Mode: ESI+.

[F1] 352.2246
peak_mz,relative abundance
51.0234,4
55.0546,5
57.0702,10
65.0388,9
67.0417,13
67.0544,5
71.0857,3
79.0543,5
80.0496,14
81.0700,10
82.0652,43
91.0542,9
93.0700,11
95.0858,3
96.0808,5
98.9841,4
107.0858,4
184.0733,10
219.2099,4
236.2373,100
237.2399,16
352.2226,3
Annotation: Composition C16H35NO5P+; not identified further. Some main peaks are unassigned, so the spectrum may be mixed. Retention 10.0 min.

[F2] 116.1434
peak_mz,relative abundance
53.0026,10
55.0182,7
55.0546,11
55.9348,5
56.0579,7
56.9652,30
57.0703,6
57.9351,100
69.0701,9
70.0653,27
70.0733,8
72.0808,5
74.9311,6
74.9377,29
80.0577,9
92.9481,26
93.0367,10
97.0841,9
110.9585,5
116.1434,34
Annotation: Small ions: 57.0703 C4H9+. Retention 10.1 min.

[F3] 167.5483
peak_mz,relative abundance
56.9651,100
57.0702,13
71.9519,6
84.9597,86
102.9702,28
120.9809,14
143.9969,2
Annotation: Reads as inorganic or metal-containing ion. Confidence 0.80. Retention 10.1 min.

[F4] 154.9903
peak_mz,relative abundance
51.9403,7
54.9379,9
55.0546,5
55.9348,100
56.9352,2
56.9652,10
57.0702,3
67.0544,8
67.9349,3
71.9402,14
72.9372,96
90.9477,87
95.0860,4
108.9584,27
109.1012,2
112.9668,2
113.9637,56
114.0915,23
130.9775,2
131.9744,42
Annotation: Reads as inorganic or metal-containing ion. Confidence 0.80. Retention 10.1 min.

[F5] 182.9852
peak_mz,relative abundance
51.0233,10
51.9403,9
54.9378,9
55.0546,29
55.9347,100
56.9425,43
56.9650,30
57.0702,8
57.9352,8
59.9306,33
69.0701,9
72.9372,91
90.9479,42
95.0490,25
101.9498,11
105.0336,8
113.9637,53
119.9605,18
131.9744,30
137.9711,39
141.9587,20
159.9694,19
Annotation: Reads as inorganic or metal-containing ion. Confidence 0.80. Retention 10.1 min.

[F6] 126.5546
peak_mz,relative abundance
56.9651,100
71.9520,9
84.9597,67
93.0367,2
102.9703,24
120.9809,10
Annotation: Reads as inorganic or metal-containing ion. Confidence 0.80. Retention 10.1 min.

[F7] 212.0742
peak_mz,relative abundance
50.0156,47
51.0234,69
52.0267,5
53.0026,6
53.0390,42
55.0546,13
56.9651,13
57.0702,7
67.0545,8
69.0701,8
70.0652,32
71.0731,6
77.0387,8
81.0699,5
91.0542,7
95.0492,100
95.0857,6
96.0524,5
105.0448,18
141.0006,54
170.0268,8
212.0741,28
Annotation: Best ion formula, uncertain: C10H14NO2S+. Confidence 0.54. Retention 10.1 min.
Candidates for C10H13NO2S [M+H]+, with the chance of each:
  0.44 1-(benzenesulfonyl)pyrrolidine, O=S(=O)(c1ccccc1)N1CCCC1
  0.56 something else
Fragment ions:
  m/z 212.0741 C10H14NO2S+ precursor
  m/z 170.0268 C7H8NO2S+ (loss of C3H6)
  m/z 141.0006 C6H5O2S+ (loss of C4H9N)
  m/z 95.0857 C7H11+ (loss of C3H3NO2S)
  m/z 95.0492 C6H7O+ (loss of C4H7NOS)
  m/z 91.0542 C7H7+ (loss of C3H7NO2S)
  m/z 81.0699 C6H9+ (loss of C4H5NO2S)
  m/z 77.0387 C6H5+ (loss of C4H9NO2S)
  m/z 70.0652 C4H8N+ (loss of C6H6O2S)
  m/z 69.0701 C5H9+ (loss of C5H5NO2S)
  m/z 67.0545 C5H7+ (loss of C5H7NO2S)
  m/z 57.0702 C4H9+ (loss of C6H5NO2S)
  m/z 55.0546 C4H7+ (loss of C6H7NO2S)
  m/z 53.0390 C4H5+ (loss of C6H9NO2S)
  m/z 53.0026 C3HO+ (loss of C7H13NOS)
  m/z 51.0234 C4H3+ (loss of C6H11NO2S)
  m/z 50.0156 C4H2+•

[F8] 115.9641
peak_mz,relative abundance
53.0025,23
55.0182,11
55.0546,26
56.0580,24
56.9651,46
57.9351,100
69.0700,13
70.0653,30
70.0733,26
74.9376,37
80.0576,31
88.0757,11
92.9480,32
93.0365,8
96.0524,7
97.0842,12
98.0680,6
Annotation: Reads as nickel adduct ion (NiC2H4NO+). Confidence 0.51. Retention 10.1 min.

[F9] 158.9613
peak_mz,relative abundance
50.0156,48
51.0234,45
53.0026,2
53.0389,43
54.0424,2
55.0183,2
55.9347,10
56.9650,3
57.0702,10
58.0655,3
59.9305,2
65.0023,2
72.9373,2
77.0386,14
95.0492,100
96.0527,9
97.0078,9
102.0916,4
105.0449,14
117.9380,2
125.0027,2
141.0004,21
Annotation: Unassigned. Retention 10.1 min.

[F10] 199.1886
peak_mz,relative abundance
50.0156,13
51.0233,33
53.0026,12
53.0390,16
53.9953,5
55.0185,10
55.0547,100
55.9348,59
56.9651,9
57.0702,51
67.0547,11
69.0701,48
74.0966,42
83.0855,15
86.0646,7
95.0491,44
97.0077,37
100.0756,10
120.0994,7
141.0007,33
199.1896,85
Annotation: C12H24NO+; most likely C12H23NO as [M+H]+. No structure assigned. What was isolated is the M+1 isotope of that ion. Confidence 0.92. Retention 10.1 min.

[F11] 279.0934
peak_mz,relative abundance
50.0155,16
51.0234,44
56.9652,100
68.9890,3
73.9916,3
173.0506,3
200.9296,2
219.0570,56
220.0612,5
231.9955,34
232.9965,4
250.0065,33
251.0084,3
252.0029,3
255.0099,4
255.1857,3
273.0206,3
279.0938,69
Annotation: Composition C18H16OP+; not identified further. Some main peaks are unassigned, so the spectrum may be mixed. Retention 10.2 min.

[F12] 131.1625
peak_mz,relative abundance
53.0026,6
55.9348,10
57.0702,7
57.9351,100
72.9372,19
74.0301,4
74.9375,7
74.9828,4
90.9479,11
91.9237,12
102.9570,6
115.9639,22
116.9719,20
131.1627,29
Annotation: Reads as inorganic or metal-containing ion. Confidence 0.80. Retention 10.2 min.

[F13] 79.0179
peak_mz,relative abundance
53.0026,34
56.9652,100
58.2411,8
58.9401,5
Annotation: Composition C5H3O+; not identified further. May be an in-source fragment. Some main peaks are unassigned, so the spectrum may be mixed. Retention 10.2 min.

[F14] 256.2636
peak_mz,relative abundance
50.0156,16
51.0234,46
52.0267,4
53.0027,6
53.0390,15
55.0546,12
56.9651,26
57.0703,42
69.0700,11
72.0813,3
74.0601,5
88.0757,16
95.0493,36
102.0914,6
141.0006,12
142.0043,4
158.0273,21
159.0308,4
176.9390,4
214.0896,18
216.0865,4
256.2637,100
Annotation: Tentatively Palmitamide, CCCCCCCCCCCCCCCC(N)=O or a related isomer (C16H33NO, [M+H]+). Likely class: Fatty Acyls. Confidence 0.64. Retention 10.2 min.
Candidates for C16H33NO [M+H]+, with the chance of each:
  0.31 Palmitamide, CCCCCCCCCCCCCCCC(N)=O
  0.69 something else
Fragment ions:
  m/z 256.2637 C16H34NO+ precursor
  m/z 102.0914 C5H12NO+ (loss of C11H22)
  m/z 88.0757 C4H10NO+ (loss of C12H24)
  m/z 74.0601 C3H8NO+ (loss of C13H26)
  m/z 72.0813 C4H10N+ (loss of C12H24O)
  m/z 69.0700 C5H9+ (loss of C11H25NO)
  m/z 57.0703 C4H9+ (loss of C12H25NO)
  m/z 55.0546 C4H7+
  m/z 53.0390 C4H5+
  m/z 51.0234 C4H3+

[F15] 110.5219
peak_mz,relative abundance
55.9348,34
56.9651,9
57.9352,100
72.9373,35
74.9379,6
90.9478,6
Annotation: Reads as inorganic or metal-containing ion. Confidence 0.80. Retention 10.2 min.

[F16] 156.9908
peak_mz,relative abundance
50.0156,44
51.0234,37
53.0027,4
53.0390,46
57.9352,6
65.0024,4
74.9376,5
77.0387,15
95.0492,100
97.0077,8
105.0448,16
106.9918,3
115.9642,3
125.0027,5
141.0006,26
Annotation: Unknown. Retention 10.2 min.

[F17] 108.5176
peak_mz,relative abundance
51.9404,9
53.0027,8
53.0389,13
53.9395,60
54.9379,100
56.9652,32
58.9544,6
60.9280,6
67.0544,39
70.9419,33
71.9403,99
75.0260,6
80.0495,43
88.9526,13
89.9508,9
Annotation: Reads as inorganic or metal-containing ion. Confidence 0.80. Retention 10.2 min.

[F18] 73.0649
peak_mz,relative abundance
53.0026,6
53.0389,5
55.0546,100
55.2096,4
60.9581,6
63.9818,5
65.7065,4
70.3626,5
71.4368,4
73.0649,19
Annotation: C4H9O+; most likely C4H8O as [M+H]+. No structure assigned. Confidence 0.95. Retention 10.2 min.
Candidates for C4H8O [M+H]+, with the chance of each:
  0.34 Tetrahydrofuran, C1CCOC1
  0.08 Butanone, CCC(C)=O
  0.06 2-methylpropanal, CC(C)C=O
  0.03 Cyclobutanol, OC1CCC1
  0.49 something else
Fragment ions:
  m/z 73.0649 C4H9O+ precursor
  m/z 55.0546 C4H7+ (loss of H2O)

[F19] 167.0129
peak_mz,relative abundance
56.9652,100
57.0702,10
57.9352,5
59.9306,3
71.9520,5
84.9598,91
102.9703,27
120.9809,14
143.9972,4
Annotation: Reads as inorganic or metal-containing ion. Confidence 0.80. Retention 10.2 min.

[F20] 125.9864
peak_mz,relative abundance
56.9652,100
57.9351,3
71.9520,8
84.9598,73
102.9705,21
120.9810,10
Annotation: Reads as inorganic or metal-containing ion. Confidence 0.80. Retention 10.2 min.

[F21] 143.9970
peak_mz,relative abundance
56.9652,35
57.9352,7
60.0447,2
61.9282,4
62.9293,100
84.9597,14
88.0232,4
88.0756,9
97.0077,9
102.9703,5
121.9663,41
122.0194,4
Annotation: Reads as inorganic or metal-containing ion. Confidence 0.80. Retention 10.3 min.

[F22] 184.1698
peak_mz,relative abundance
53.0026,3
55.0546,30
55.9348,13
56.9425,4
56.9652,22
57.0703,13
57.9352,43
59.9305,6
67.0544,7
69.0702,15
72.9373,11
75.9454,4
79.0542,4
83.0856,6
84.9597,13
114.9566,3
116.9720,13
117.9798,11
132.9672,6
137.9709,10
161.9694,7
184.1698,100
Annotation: Best ion formula, uncertain: C11H22NO+. Retention 10.3 min.

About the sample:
Sample origin: Homo sapiens
Instrument: Q Exactive
Run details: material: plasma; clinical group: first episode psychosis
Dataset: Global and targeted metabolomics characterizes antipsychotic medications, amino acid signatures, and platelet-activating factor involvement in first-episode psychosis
